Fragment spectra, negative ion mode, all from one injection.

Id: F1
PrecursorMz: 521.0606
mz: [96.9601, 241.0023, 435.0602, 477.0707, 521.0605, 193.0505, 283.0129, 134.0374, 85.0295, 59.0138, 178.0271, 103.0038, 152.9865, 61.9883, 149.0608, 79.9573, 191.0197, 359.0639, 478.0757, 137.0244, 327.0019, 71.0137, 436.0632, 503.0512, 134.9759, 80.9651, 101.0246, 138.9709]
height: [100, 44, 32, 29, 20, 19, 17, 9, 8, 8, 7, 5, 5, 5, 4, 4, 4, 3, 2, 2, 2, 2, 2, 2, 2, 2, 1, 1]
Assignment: Neutral losses: CO2 to 477.0707, C3H2O3 to 435.0602. Fragments with one fitting formula: 103.0038 C3H3O4-, 85.0295 C4H5O2-, 59.0138 C2H3O2-. Tentative formulas, best first: C19H21O15S- (score 0.23, explains 92%). Collision energy 27.5.

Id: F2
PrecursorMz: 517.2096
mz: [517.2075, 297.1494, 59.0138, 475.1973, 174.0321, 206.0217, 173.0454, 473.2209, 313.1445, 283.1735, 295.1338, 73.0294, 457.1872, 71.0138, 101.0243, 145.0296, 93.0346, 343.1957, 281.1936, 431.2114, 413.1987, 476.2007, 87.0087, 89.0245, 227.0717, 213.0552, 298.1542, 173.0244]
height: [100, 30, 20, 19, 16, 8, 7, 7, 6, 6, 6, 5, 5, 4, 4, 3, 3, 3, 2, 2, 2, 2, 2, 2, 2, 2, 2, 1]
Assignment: Neutral losses: CO2 to 473.2209. Fragments with one fitting formula: 101.0243 C4H5O3-, 93.0346 C6H5O-, 89.0245 C3H5O3-, 87.0087 C3H3O3-, 73.0294 C3H5O2-, 71.0138 C3H3O2-, 59.0138 C2H3O2-. Collision energy 27.5.

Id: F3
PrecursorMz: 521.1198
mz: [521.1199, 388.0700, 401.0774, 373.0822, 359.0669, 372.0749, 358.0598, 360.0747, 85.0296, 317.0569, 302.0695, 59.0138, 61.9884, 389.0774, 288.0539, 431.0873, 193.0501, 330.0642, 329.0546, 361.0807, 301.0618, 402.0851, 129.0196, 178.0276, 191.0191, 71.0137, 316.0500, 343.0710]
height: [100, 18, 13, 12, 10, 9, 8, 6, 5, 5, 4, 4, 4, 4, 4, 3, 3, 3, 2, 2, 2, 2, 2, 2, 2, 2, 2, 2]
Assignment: Neutral losses: C5H8O4 to 389.0774, C6H10O5 to 359.0669. Fragments with one fitting formula: 129.0196 C5H5O4-, 85.0296 C4H5O2-, 71.0137 C3H3O2-, 59.0138 C2H3O2-. Collision energy 27.5.

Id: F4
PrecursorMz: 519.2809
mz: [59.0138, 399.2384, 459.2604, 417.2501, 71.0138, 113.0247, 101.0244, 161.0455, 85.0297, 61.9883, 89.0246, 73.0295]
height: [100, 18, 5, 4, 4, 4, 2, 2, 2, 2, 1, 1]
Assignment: Tentative composition C25H43O11-. Confidence 0.84. Collision energy 27.5.
Peak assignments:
  59.0138 C2H3O2-
  399.2384 C21H35O7- (loss of C4H8O4)
  417.2501 C21H37O8- (loss of C4H6O3)
  459.2604 C23H39O9- (loss of C2H4O2)

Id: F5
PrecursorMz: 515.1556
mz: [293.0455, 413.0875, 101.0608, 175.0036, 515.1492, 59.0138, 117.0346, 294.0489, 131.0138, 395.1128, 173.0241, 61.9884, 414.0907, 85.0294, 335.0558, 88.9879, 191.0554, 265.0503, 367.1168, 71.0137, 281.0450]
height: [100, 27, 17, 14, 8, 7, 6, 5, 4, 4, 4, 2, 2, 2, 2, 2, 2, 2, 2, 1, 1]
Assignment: Tentative composition C26H27O11-. Confidence 0.80. Collision energy 27.5.
Peak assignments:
  59.0138 C2H3O2-
  101.0608 C5H9O2-
  117.0346 C8H5O-
  293.0455 C17H9O5-
  413.0875 C21H17O9- (loss of C5H10O2)
Possible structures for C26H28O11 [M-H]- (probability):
  Vitexin 2''-O-(2'''-methylbutyryl), CCC(C)C(=O)OC1C(c2c(O)cc(O)c3c(=O)cc(-c4ccc(O)cc4)oc23)OC(CO)C(O)C1O, p=0.11
  other, p=0.89

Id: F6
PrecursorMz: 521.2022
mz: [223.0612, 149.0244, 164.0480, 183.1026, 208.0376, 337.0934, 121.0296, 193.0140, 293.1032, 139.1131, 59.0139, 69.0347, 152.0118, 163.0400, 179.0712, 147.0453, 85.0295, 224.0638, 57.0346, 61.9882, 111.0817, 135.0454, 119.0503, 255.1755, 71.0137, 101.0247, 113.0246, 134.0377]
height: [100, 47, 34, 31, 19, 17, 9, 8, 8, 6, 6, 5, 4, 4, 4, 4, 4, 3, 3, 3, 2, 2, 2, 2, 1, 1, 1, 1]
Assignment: Fragments with one fitting formula: 139.1131 C9H15O-, 59.0139 C2H3O2-. Tentative formulas, best first: C20H34N4O10P- (score 0.20, explains 100%). Collision energy 27.5.

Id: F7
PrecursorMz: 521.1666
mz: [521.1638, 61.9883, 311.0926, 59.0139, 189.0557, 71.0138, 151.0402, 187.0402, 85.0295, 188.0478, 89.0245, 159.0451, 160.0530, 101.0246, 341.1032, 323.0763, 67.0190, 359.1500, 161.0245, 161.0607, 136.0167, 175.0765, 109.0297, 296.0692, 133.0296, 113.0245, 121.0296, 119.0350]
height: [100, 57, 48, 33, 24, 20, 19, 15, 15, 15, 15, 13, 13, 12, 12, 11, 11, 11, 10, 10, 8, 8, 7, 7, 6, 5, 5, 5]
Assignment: Neutral losses: C6H12O6 to 341.1032. Fragments with one fitting formula: 113.0245 C5H5O3-, 109.0297 C6H5O2-, 101.0246 C4H5O3-, 89.0245 C3H5O3-, 85.0295 C4H5O2-, 71.0138 C3H3O2-, 67.0190 C4H3O-, 59.0139 C2H3O2-. Collision energy 27.5.

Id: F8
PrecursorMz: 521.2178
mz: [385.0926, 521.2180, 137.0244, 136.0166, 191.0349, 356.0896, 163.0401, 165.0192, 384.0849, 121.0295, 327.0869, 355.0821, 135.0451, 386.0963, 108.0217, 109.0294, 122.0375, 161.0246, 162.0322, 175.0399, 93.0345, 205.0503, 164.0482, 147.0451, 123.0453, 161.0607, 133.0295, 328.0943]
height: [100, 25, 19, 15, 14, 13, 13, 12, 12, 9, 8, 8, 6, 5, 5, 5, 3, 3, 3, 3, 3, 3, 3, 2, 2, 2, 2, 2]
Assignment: C30H33O8-; most likely C30H34O8 as [M-H]-. No structure assigned. Confidence 0.71. Collision energy 27.5.
Peak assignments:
  109.0294 C6H5O2-
  121.0295 C7H5O2-
  135.0451 C8H7O2-
  136.0166 C7H4O3-•
  137.0244 C7H5O3-
  163.0401 C9H7O3-
  165.0192 C8H5O4-
  191.0349 C10H7O4-
  355.0821 C19H15O7- (loss of C11H18O)
  384.0849 C20H16O8-•
  385.0926 C20H17O8- (loss of C10H16)
  521.2180 precursor

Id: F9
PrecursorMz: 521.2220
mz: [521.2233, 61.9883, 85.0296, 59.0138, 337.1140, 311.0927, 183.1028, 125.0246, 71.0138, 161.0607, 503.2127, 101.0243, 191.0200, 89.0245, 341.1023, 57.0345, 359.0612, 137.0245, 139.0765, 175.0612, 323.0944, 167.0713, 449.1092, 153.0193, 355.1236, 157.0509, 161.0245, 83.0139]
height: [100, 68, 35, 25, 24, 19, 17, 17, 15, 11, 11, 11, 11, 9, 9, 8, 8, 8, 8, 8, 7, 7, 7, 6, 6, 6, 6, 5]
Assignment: Neutral losses: H2O to 503.2127. Fragments with one fitting formula: 157.0509 C7H9O4-, 125.0246 C6H5O3-, 101.0243 C4H5O3-, 89.0245 C3H5O3-, 85.0296 C4H5O2-, 83.0139 C4H3O2-, 71.0138 C3H3O2-, 59.0138 C2H3O2-, 57.0345 C3H5O-. Collision energy 27.5.

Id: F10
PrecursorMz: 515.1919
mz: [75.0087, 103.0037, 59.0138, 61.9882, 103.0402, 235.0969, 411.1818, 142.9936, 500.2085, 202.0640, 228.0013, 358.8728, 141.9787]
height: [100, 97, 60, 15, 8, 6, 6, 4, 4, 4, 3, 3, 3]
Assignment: Fragments with one fitting formula: 103.0402 C4H7O3-, 103.0037 C3H3O4-, 75.0087 C2H3O3-, 59.0138 C2H3O2-. Collision energy 27.5.

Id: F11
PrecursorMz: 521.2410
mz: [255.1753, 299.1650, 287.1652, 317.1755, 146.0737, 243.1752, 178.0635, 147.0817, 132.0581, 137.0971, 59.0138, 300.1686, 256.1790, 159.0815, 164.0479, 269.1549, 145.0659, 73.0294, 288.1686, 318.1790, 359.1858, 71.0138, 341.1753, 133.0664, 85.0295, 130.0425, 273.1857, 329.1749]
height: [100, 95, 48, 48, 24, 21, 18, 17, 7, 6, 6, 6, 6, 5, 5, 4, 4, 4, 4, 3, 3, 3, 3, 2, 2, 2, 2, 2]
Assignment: Fragments with one fitting formula: 137.0971 C9H13O-, 59.0138 C2H3O2-. Tentative formulas, best first: C28H33N4O6- (score 0.18, explains 92%). Collision energy 27.5.

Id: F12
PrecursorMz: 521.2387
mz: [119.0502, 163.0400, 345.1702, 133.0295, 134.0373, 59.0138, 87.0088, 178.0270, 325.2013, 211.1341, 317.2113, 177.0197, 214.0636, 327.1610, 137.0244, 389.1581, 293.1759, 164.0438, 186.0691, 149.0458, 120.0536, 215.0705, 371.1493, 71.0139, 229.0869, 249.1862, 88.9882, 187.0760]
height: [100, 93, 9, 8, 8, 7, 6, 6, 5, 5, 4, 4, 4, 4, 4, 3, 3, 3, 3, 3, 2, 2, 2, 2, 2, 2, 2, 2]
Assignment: Fragments with one fitting formula: 87.0088 C3H3O3-, 59.0138 C2H3O2-. Collision energy 27.5.

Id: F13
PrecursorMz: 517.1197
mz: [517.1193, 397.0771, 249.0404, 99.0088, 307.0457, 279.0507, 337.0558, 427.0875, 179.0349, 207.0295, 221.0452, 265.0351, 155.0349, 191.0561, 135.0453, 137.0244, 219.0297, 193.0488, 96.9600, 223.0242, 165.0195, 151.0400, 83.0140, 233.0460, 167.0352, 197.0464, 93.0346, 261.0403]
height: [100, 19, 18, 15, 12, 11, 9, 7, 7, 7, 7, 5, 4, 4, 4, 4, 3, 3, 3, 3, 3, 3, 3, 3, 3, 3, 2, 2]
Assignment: Neutral losses: C6H12O6 to 337.0558. Fragments with one fitting formula: 151.0400 C8H7O3-, 99.0088 C4H3O3-, 93.0346 C6H5O-, 83.0140 C4H3O2-. Collision energy 27.5.

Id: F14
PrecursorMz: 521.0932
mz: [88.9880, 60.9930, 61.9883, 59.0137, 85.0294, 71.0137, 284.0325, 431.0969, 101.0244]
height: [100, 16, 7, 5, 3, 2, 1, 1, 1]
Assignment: Tentative composition C23H21O14-. Confidence 0.52. Collision energy 27.5.
Peak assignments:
  59.0137 C2H3O2-
  60.9930 CHO3-
  88.9880 C2HO4-

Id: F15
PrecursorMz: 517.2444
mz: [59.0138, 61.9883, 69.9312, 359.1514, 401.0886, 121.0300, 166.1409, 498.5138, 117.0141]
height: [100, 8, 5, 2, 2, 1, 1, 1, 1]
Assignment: Tentative composition C28H37O9-. Confidence 0.73. Collision energy 27.5.
Peak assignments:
  59.0138 C2H3O2-

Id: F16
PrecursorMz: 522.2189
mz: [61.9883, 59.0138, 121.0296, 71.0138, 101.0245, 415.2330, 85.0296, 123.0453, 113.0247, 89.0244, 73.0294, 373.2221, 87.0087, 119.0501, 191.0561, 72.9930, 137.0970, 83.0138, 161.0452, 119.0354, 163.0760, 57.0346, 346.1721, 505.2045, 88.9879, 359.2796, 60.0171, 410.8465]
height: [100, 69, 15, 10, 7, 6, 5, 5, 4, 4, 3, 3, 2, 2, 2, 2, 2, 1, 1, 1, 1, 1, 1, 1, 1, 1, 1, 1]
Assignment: Fragments with one fitting formula: 101.0245 C4H5O3-, 85.0296 C4H5O2-, 71.0138 C3H3O2-, 59.0138 C2H3O2-. Collision energy 27.5.

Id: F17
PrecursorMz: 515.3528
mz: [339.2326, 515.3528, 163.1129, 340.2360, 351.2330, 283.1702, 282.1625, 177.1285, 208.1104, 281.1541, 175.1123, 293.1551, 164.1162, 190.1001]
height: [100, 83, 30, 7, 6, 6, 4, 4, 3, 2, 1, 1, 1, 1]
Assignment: C35H47O3-; most likely C35H48O3 as [M-H]-. No structure assigned. Collision energy 27.5.

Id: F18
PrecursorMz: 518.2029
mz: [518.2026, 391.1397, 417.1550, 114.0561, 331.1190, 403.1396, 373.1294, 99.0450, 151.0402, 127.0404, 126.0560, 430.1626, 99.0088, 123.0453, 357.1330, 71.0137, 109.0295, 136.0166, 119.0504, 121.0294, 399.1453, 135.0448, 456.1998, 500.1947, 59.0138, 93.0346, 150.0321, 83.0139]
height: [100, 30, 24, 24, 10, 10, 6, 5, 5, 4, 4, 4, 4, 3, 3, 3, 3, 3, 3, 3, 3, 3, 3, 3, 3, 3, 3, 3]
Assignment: Fragments with one fitting formula: 127.0404 C6H7O3-, 126.0560 C6H8NO2-, 123.0453 C7H7O2-, 121.0294 C7H5O2-, 114.0561 C5H8NO2-, 109.0295 C6H5O2-, 99.0450 C5H7O2-, 99.0088 C4H3O3-, 93.0346 C6H5O-, 83.0139 C4H3O2-, 71.0137 C3H3O2-, 59.0138 C2H3O2-. Collision energy 27.5.

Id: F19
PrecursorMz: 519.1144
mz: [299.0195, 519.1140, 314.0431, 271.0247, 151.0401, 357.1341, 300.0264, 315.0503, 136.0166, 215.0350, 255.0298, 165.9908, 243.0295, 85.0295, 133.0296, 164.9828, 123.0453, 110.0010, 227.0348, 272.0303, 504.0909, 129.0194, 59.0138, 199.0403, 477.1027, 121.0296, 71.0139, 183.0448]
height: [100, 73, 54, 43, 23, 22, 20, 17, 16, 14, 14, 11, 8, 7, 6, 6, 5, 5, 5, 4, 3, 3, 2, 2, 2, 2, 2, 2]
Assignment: [M-H]- of C24H24O13; a weak lead is isorhamnetin 3-(6''-acetylgalactoside), COc1cc(-c2oc3cc(O)cc(O)c3c(=O)c2OC2OC(COC(C)=O)C(O)C(O)C2O)ccc1O or something close to it. Likely class: Flavonoids. Confidence 0.52. Collision energy 27.5.
Peak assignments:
  85.0295 C4H5O2-
  123.0453 C7H7O2-
  133.0296 C8H5O2-
  136.0166 C7H4O3-•
  151.0401 C8H7O3-
  215.0350 C12H7O4-
  227.0348 C13H7O4-
  243.0295 C13H7O5-
  314.0431 C16H10O7-•
  357.1341 C20H21O6- (loss of C4H2O7)
  519.1140 precursor
Possible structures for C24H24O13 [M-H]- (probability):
  isorhamnetin 3-(6''-acetylgalactoside), COc1cc(-c2oc3cc(O)cc(O)c3c(=O)c2OC2OC(COC(C)=O)C(O)C(O)C2O)ccc1O, p=0.19
  other, p=0.81

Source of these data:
Source given for the study: Zanthoxylum armatum
Instrument: Q Exactive
Project: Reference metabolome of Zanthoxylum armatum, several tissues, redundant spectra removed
